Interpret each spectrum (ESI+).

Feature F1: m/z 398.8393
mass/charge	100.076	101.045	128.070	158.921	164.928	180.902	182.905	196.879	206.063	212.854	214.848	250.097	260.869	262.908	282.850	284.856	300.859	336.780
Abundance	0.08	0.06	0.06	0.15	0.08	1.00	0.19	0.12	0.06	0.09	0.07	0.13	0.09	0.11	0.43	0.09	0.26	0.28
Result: Reads as inorganic or metal-containing ion. This scan alone may not settle the call. Estimated probability 0.78. RT = 18 s

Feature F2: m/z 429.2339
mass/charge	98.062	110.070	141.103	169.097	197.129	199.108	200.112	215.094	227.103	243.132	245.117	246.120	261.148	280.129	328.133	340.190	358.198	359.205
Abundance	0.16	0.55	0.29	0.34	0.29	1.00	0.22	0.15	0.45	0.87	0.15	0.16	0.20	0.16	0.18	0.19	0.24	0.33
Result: Ion formula probably C19H33N4O7+. Estimated probability 0.55. RT = 187 s.
Fragment ions: 358.198 = C16H28N3O6+ (C3H5NO lost); 280.129 = C13H18N3O4+ (C6H15NO3 lost); 261.148 = C16H21O3+ (C3H12N4O4 lost); 227.103 = C10H15N2O4+; 199.108 = C9H15N2O3+; 197.129 = C10H17N2O2+; 169.097 = C8H13N2O2+; 141.103 = C7H13N2O+; 110.070 = C5H8N3+

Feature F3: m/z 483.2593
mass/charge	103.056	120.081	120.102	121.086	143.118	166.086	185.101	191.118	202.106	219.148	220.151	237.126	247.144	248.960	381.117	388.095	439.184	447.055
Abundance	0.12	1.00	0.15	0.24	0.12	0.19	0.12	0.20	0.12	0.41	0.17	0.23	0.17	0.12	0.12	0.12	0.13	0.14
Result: Small ions: 120.102 C5H14NO2+, 120.081 C8H10N+, 103.056 C8H7+. Often a marker: 120.081 (phenylalanine immonium); isomers are possible. RT = 236 s

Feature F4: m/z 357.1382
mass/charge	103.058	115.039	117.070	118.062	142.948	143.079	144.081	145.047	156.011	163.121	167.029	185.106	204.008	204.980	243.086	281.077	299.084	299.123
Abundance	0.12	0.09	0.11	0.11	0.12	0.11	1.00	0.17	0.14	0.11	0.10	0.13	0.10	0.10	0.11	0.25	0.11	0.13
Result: Small ions: 144.081 C10H10N+, 117.070 C9H9+, 115.039 C5H7O3+. RT = 279 s

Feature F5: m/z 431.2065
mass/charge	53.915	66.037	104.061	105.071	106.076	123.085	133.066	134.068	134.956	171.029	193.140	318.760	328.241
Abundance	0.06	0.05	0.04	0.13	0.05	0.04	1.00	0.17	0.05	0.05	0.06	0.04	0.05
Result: Ion formula probably C24H31O7+. Estimated probability 0.81. RT = 349 s.
Fragment ions: 171.029 = C7H7O5+; 133.066 = C9H9O+; 105.071 = C8H9+

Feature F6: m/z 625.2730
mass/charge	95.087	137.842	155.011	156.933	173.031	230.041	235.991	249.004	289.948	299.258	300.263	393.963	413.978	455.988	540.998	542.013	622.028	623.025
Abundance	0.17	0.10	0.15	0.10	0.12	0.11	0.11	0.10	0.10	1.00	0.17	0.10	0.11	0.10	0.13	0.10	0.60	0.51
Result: Ion formula probably C24H51O14P2+. This scan alone may not settle the call. Much of the strong signal is not assigned to this ion. RT = 349 s

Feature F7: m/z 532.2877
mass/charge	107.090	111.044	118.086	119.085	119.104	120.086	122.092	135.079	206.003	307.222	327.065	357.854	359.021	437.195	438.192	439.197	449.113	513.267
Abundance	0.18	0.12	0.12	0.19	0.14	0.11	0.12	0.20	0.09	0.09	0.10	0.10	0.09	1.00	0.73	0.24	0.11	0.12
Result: Small ions: 119.085 C9H11+, 118.086 C5H12NO2+. RT = 369 s

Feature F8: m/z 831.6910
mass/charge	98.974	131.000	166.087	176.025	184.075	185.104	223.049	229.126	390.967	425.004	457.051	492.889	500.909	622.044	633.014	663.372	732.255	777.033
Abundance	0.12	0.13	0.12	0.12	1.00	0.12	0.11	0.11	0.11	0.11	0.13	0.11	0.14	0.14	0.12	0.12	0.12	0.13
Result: Ion formula probably C47H96N2O7P+. This scan alone may not settle the call. RT = 386 s

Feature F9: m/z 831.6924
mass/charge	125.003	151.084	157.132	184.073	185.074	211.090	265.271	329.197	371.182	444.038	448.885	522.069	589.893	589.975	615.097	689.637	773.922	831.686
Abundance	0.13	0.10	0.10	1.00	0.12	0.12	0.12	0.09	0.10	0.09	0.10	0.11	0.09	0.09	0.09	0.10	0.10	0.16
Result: Ion formula probably C47H96N2O7P+. This scan alone may not settle the call. Estimated probability 0.72. RT = 407 s.
Fragment ions: 831.686 = precursor; 184.073 = C5H15NO4P+

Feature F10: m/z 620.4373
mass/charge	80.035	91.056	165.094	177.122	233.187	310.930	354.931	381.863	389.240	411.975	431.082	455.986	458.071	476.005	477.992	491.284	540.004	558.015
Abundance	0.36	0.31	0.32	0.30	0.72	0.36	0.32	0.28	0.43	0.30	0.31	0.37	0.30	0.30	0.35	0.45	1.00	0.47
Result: Ion formula probably C32H62NO10+. This scan alone may not settle the call. Much of the strong signal is not assigned to this ion. RT = 415 s

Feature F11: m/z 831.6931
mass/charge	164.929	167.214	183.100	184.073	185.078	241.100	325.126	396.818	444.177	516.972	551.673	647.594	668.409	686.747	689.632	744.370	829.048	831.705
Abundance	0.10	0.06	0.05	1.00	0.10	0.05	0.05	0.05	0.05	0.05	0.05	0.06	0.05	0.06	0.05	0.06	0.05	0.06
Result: Ion formula probably C47H96N2O7P+. Estimated probability 0.74. RT = 440 s.
Fragment ions: 184.073 = C5H15NO4P+

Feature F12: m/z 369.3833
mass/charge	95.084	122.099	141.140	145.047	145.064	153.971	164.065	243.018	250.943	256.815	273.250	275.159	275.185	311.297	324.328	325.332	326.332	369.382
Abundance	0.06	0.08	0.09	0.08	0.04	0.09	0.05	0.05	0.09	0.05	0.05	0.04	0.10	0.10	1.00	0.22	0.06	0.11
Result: C23H49N2O+; most likely C23H48N2O as [M+H]+. No structure assigned. This scan alone may not settle the call. Estimated probability 0.79. RT = 480 s.
Fragment ions: 369.382 = precursor; 324.328 = C21H42NO+ (C2H7N lost)
Candidates for C23H48N2O [M+H]+, with the chance of each: Stearamidopropyl dimethylamine, CCCCCCCCCCCCCCCCCC(=O)NCCCN(C)C (22%); N-[3-(dimethylamino)propyl]-16-methylheptadecanamide, CC(C)CCCCCCCCCCCCCCC(=O)NCCCN(C)C (11%); N-[1-(dimethylamino)propan-2-yl]octadecanamide, CCCCCCCCCCCCCCCCCC(=O)NC(C)CN(C)C (3%); N-[3-(ethylamino)propyl]octadecanamide, CCCCCCCCCCCCCCCCCC(=O)NCCCNCC (3%); other (61%)

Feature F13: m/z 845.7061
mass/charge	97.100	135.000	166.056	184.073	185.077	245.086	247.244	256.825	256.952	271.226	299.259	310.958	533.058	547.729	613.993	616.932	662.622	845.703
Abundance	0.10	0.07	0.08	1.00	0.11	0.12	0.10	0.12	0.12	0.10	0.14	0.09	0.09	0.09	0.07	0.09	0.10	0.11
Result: Tentatively the lipid PC O-40:2 (C48H94NO7P, [M+NH4]+). This scan alone may not settle the call. Estimated probability 0.69. RT = 490 s.
Fragment ions: 845.703 = precursor; 271.226 = C16H31O3+; 247.244 = C18H31+; 184.073 = C5H15NO4P+; 97.100 = C7H13+

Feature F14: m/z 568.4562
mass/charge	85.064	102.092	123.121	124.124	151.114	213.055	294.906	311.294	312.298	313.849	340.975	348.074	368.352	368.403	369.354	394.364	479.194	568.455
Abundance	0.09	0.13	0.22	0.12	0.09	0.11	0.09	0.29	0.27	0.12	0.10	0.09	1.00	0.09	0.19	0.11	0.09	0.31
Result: C33H62NO6+; most likely C33H61NO6 as [M+H]+. No structure assigned. This scan alone may not settle the call. Estimated probability 0.79. RT = 511 s.
Fragment ions: 568.455 = precursor; 368.352 = C23H46NO2+; 311.294 = C20H39O2+; 102.092 = C5H12NO+; 85.064 = C5H9O+
Candidates for C33H61NO6 [M+H]+, with the chance of each: CCCCCCCCCCCCCCCCCC(=O)OCCN1C(C)(C)CC(OC(=O)CCC(=O)O)CC1(C)C (in silico) (15%); other (85%)

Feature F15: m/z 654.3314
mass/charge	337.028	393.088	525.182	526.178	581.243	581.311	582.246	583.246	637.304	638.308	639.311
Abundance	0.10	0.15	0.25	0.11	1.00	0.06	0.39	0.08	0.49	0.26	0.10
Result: Ion formula probably C33H54NO8P2+. This spectrum alone may not be enough to confirm it. Estimated probability 0.65. RT = 522 s.
Fragment ions: 637.304 = C33H51O8P2+ (NH3 lost); 581.243 = C29H43O8P2+ (C4H11N lost); 526.178 = C24H34NO8P2+ (C9H20 lost); 525.182 = C25H35O8P2+ (C8H19N lost); 393.088 = C15H23O8P2+
Candidates for C33H50O8P2 [M+NH4]+, with the chance of each: CC(C)(C)c1ccc(OP2(=O)OCC3(CO2)COP(=O)(Oc2ccc(C(C)(C)C)cc2C(C)(C)C)OC3)c(C(C)(C)C)c1 (30%); other (70%)

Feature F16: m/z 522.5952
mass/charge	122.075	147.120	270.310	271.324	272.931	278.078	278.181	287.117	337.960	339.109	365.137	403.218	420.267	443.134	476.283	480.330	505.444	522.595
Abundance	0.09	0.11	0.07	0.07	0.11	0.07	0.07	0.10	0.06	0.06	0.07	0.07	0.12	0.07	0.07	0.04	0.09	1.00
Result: Ion formula probably C36H76N+. This scan alone may not settle the call. RT = 523 s

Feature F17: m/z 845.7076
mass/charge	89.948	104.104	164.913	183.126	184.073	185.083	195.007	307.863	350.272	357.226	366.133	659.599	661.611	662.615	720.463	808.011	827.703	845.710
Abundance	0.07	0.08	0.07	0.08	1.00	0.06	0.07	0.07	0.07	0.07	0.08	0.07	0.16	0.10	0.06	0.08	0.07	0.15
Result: Tentatively the lipid PC O-40:2 (C48H94NO7P, [M+NH4]+). Estimated probability 0.57. RT = 525 s.
Fragment ions: 845.710 = precursor; 827.703 = C48H96N2O6P+ (H2O lost); 184.073 = C5H15NO4P+

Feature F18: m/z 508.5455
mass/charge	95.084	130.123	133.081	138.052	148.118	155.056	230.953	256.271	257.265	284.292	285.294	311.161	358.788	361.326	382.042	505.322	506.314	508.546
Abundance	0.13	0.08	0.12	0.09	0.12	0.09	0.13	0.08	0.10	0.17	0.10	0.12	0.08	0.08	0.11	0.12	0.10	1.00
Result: Ion formula probably C34H70NO+. RT = 537 s

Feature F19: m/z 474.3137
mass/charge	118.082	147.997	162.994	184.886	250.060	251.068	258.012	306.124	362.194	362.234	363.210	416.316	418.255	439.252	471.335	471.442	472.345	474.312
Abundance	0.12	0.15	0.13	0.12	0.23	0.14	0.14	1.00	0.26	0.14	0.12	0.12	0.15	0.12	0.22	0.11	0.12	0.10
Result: Ion formula probably C28H45NO3P+. This scan alone may not settle the call. RT = 543 s

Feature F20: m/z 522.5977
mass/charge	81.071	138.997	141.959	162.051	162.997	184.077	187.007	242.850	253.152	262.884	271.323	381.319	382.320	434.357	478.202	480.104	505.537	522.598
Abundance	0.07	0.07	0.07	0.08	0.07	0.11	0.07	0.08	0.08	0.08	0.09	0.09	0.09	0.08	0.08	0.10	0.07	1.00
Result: Ion formula probably C36H76N+. RT = 553 s

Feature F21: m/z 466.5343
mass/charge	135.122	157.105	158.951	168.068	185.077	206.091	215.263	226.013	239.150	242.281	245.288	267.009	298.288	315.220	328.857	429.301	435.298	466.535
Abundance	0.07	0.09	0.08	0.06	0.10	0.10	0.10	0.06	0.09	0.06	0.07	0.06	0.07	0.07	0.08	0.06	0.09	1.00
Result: Ion formula probably C32H68N+. This scan alone may not settle the call. RT = 558 s

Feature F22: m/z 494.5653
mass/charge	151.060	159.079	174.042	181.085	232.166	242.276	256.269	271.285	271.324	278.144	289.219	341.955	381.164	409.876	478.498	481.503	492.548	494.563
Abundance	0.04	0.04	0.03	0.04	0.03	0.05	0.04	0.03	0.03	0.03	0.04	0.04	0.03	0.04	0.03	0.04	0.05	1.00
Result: Ion formula probably C34H72N+. RT = 560 s

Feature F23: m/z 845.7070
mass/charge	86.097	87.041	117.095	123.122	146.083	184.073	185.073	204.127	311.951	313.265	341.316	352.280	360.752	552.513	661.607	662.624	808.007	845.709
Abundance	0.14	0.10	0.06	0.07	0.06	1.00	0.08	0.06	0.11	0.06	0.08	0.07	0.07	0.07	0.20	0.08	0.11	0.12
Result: Tentatively the lipid PC O-40:2 (C48H94NO7P, [M+NH4]+). Estimated probability 0.57. RT = 565 s.
Fragment ions: 845.709 = precursor; 341.316 = C20H41N2O2+; 184.073 = C5H15NO4P+; 86.097 = C5H12N+

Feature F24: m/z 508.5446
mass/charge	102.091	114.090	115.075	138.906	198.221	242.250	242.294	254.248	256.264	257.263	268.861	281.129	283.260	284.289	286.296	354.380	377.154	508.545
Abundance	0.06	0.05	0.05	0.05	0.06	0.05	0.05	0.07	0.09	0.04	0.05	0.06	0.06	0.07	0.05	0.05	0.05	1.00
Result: Ion formula probably C34H70NO+. This scan alone may not settle the call. RT = 567 s

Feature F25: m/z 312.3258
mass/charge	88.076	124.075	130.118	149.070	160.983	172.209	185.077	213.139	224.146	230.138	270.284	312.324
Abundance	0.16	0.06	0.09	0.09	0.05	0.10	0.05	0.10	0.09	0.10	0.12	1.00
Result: Ion formula probably C20H42NO+. RT = 568 s

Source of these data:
Organism listed for the study: Homo sapiens
Acquired on: maXis
Preparation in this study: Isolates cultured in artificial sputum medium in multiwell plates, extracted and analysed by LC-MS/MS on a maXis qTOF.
Material: culture
Medium: artificial sputum medium
Dataset: CF Strains ASM Media
